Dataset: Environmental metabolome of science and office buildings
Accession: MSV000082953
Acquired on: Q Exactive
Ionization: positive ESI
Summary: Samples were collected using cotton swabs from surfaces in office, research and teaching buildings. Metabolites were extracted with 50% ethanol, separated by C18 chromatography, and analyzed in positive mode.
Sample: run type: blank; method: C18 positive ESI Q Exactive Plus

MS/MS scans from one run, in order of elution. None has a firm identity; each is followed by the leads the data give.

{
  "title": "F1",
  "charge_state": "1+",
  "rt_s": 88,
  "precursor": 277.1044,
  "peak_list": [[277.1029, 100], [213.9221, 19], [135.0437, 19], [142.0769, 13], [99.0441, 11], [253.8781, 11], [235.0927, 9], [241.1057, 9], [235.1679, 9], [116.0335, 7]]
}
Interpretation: Likely formula C13H18O5 ([M+Na]+, ion C13H18NaO5+). A better scan would help confirm this. Estimated probability 0.72.
Peak assignments: 277.1029 C13H18NaO5+ (precursor) | 142.0769 C11H10+• | 135.0437 C8H7O2+ | 99.0441 C5H7O2+

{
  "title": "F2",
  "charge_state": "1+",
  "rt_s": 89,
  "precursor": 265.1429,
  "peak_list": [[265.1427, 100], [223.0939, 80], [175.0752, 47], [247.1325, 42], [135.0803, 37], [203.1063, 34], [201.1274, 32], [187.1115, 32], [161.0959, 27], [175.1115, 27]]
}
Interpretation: Likely formula C15H20O4 ([M+H]+, ion C15H21O4+). Estimated probability 0.84.
Peak assignments: 265.1427 C15H21O4+ (precursor) | 247.1325 C15H19O3+ | 203.1063 C13H15O2+ | 201.1274 C14H17O+ | 187.1115 C13H15O+ | 175.1115 C12H15O+ | 175.0752 C11H11O2+ | 161.0959 C11H13O+ | 135.0803 C9H11O+

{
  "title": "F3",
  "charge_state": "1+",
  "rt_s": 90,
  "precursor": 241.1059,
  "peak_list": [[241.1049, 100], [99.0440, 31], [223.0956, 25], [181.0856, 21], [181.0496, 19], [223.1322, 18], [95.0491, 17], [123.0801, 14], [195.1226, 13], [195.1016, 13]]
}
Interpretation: Tentative formulas, best first: C12H17O5+ (score 0.86, explains 80%). If right, neutral C12H16O5, [M+H]+. If C12H17O5+: peaks explained: 223.0956 C12H15O4+, 195.1016 C11H15O3+, 181.0856 C10H13O3+, 181.0496 C9H9O4+, 99.0440 C5H7O2+, 95.0491 C6H7O+. Mass differences fit H2O to 223.0956, CH2O2 to 195.1016, C2H4O2 to 181.0856, C6H10O4 to 95.0491.
